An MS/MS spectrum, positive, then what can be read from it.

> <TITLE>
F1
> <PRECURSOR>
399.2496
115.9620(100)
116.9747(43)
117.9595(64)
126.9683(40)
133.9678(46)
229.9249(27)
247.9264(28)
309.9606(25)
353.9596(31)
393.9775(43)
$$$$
Composition C18H40O7P+; not identified further. A better scan would help confirm this. Much of the strong signal is not assigned to this ion. RT 9.4 min.

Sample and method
Organism: Homo sapiens
Mass spectrometer: maXis
Run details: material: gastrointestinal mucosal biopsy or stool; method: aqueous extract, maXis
Title: Human dataset
